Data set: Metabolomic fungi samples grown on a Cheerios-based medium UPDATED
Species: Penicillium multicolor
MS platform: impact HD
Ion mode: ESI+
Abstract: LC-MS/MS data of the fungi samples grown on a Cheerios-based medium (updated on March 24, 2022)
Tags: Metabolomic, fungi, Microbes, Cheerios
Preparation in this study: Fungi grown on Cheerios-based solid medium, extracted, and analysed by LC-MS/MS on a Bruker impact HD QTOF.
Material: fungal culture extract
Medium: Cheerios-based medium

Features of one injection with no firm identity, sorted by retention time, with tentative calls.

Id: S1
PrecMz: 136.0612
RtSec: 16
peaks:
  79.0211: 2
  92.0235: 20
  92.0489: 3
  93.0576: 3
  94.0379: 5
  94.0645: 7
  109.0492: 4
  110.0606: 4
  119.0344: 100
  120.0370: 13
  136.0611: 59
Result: Composition C5H6N5+; not identified further. Class: Imidazopyrimidines. This scan alone may not settle the call.
Peak formulas, by exact mass: m/z 92.0235 C4H2N3+; m/z 119.0344 C5H3N4+; m/z 136.0611 C5H6N5+ precursor

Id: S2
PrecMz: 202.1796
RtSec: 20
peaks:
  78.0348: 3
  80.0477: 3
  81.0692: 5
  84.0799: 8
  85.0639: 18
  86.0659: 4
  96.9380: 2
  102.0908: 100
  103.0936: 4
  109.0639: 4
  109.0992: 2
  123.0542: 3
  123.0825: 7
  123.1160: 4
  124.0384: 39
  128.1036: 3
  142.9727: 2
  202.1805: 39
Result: Tentatively 4-Hydroxy-1-(2-hydroxyethyl)-2,2,6,6-tetramethylpiperidine, CC1(C)CC(O)CC(C)(C)N1CCO (C11H23NO2, [M+H]+).
Peak formulas, by exact mass: m/z 81.0692 C6H9+; m/z 84.0799 C5H10N+; m/z 85.0639 C5H9O+; m/z 102.0908 C5H12NO+; m/z 202.1805 C11H24NO2+ precursor
Chance of each structure for C11H23NO2 [M+H]+: 4-Hydroxy-1-(2-hydroxyethyl)-2,2,6,6-tetramethylpiperidine, CC1(C)CC(O)CC(C)(C)N1CCO: 62%; other: 38%

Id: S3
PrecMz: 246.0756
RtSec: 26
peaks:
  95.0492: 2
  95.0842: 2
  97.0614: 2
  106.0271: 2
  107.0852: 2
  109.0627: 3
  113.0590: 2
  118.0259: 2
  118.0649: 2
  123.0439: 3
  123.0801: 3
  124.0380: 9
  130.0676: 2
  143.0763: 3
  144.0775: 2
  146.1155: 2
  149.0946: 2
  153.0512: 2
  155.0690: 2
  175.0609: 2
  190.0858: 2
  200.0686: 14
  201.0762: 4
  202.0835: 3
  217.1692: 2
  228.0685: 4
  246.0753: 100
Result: Tentative composition C13H12NO4+.

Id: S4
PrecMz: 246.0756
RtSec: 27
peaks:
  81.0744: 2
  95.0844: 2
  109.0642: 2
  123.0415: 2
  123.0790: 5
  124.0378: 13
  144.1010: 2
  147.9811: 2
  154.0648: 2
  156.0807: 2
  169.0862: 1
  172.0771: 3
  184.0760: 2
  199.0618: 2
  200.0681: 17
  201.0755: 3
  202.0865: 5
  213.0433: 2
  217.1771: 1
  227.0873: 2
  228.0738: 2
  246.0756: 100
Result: Tentative composition C13H12NO4+.

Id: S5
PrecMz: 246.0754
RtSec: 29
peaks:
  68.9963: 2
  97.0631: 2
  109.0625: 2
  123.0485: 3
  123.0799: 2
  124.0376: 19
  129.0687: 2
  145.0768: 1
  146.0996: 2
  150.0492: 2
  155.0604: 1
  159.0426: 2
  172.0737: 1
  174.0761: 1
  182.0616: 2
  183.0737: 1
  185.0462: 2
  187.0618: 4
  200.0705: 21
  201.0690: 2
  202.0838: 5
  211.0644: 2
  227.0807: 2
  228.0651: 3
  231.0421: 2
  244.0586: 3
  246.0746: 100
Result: Ion C13H12NO4+, likely [M+H]+ of C13H11NO4; structure open.

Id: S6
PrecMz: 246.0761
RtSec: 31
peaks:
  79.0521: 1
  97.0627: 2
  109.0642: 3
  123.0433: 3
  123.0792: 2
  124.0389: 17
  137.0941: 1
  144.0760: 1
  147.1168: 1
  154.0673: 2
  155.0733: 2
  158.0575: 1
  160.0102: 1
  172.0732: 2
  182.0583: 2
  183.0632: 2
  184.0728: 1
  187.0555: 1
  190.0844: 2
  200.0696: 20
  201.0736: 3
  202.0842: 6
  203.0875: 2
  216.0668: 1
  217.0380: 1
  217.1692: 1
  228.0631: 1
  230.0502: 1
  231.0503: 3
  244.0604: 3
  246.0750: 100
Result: Ion C13H12NO4+, likely [M+H]+ of C13H11NO4; structure open. This scan alone may not settle the call.
Peak formulas, by exact mass: m/z 109.0642 C7H9O+; m/z 124.0389 C6H6NO2+; m/z 182.0583 C12H8NO+; m/z 200.0696 C12H10NO2+; m/z 246.0750 C13H12NO4+ precursor
Chance of each structure for C13H11NO4 [M+H]+: Spathullin A, O=C(O)c1ccc2n1Cc1c(ccc(O)c1O)C2: 25%; 2-(2,5-dioxopyrrol-1-yl)-3-phenylpropanoic acid, O=C(O)C(Cc1ccccc1)N1C(=O)C=CC1=O: 6%; other: 69%

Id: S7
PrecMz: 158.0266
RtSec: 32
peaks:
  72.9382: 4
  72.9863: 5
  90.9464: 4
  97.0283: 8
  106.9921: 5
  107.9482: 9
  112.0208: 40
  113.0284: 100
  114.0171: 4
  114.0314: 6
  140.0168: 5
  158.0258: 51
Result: [M+H]+ of C6H7NO2S, probably Cc1ncsc1CC(=O)O.
Peak formulas, by exact mass: m/z 97.0283 C5H5O2+; m/z 112.0208 C5H6NS+; m/z 140.0168 C6H6NOS+; m/z 158.0258 C6H8NO2S+ precursor
Chance of each structure for C6H7NO2S [M+H]+: Cc1ncsc1CC(=O)O: 73%; other: 27%

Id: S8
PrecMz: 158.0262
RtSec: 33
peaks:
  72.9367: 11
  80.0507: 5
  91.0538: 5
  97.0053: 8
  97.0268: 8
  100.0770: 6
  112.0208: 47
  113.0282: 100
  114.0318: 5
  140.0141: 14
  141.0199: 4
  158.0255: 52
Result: Ion C6H8NO2S+, likely [M+H]+ of C6H7NO2S; structure open. This scan alone may not settle the call.
Peak formulas, by exact mass: m/z 112.0208 C5H6NS+; m/z 158.0255 C6H8NO2S+ precursor

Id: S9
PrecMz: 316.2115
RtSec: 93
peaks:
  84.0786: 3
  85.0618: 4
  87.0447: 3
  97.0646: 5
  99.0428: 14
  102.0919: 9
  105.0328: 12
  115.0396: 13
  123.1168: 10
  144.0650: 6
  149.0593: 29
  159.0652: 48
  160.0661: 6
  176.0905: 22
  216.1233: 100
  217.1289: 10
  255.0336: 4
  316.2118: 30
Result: Ion C16H30NO5+, likely [M+H]+ of C16H29NO5; structure open.
Peak formulas, by exact mass: m/z 97.0646 C6H9O+; m/z 99.0428 C5H7O2+; m/z 105.0328 C7H5O+; m/z 123.1168 C9H15+; m/z 144.0650 C6H10NO3+; m/z 149.0593 C9H9O2+; m/z 159.0652 C7H11O4+; m/z 176.0905 C7H14NO4+; m/z 316.2118 C16H30NO5+ precursor
Chance of each structure for C16H29NO5 [M+H]+: COC(=O)CCC(=O)OCCN1C(C)(C)CC(O)CC1(C)C: 62%; C=C(CC(=O)OC)OOCCN1C(C)(C)CC(O)CC1(C)C: 6%; COC(=O)CCC(=O)OCCN1C(C)(C)CCC(O)C1(C)C: 3%; other: 29%

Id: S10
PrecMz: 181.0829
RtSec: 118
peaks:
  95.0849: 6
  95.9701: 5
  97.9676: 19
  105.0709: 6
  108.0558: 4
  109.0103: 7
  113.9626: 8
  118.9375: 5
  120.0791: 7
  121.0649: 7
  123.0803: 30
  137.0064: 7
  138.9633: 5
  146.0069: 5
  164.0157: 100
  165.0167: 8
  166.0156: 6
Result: Fragments with one fitting formula: 95.0849 C7H11+. Formula: undetermined. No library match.

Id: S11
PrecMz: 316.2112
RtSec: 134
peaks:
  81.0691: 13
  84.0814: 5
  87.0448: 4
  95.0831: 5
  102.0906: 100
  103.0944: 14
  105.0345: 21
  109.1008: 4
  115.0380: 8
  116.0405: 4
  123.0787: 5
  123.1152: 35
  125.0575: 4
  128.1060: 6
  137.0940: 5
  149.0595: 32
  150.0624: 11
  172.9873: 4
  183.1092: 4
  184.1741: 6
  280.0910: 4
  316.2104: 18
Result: Ion C16H30NO5+, likely [M+H]+ of C16H29NO5; structure open. This scan alone may not settle the call.
Peak formulas, by exact mass: m/z 81.0691 C6H9+; m/z 84.0814 C5H10N+; m/z 102.0906 C5H12NO+; m/z 109.1008 C8H13+; m/z 115.0380 C5H7O3+; m/z 128.1060 C7H14NO+; m/z 149.0595 C9H9O2+; m/z 316.2104 C16H30NO5+ precursor
Chance of each structure for C16H29NO5 [M+H]+: COC(=O)CCC(=O)OCCN1C(C)(C)CC(O)CC1(C)C: 9%; CC1(C)CC(OC(=O)CCCC(=O)O)CC(C)(C)N1CCO (in silico): 3%; other: 88%

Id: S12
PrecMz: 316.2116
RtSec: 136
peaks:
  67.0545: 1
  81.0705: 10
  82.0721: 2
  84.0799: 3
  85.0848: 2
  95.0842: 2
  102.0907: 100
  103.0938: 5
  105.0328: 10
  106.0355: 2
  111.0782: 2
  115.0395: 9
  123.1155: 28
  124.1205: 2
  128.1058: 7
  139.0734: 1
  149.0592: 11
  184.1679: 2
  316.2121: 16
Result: Ion C16H30NO5+, likely [M+H]+ of C16H29NO5; structure open. This scan alone may not settle the call.
Peak formulas, by exact mass: m/z 81.0705 C6H9+; m/z 102.0907 C5H12NO+; m/z 105.0328 C7H5O+; m/z 123.1155 C9H15+; m/z 128.1058 C7H14NO+; m/z 149.0592 C9H9O2+; m/z 316.2121 C16H30NO5+ precursor
Chance of each structure for C16H29NO5 [M+H]+: COC(=O)CCC(=O)OCCN1C(C)(C)CC(O)CC1(C)C: 17%; COC(=O)CCC(=O)OC1CC(C)(C)N(CCO)C(C)(C)C1 (in silico): 4%; other: 79%

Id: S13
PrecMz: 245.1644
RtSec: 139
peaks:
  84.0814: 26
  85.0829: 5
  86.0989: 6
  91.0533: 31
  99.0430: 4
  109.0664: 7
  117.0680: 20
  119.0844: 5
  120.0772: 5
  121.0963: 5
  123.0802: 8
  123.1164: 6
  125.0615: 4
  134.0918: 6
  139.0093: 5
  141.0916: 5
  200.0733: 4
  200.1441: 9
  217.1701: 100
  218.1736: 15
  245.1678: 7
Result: Precursor loses CO to 217.1701. Fragments with one fitting formula: 123.1164 C9H15+, 119.0844 C9H11+, 91.0533 C7H7+. Often a marker: 91.0533 (benzyl or tropylium); isomers are possible. Formula: undetermined. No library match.

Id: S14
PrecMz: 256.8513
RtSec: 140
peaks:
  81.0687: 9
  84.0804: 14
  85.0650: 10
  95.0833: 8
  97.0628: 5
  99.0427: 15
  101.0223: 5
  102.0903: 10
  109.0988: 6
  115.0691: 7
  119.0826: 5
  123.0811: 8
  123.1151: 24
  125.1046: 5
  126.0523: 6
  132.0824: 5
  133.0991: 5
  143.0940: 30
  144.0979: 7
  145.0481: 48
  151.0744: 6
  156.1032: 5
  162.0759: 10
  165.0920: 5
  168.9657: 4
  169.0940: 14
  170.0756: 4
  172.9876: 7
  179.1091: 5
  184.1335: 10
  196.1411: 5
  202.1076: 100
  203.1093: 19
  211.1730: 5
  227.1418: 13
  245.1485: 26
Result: Formula: undetermined. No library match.

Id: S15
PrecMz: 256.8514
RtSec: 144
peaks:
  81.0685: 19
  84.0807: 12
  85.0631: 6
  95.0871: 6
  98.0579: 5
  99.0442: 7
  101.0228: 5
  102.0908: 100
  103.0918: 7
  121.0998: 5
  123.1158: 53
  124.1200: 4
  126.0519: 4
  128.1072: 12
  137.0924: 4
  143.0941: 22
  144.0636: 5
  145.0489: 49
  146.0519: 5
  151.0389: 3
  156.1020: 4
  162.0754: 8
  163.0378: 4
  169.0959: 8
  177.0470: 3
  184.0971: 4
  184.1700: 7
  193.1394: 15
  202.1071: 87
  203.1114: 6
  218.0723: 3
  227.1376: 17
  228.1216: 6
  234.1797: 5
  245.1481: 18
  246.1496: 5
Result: Formula: undetermined. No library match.

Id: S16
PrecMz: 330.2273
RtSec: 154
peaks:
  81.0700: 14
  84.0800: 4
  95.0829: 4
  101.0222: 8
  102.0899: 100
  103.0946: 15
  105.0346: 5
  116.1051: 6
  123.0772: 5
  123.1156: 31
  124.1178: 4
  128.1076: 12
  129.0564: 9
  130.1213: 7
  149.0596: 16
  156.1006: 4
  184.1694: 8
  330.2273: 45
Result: Composition C17H32NO5+; not identified further.
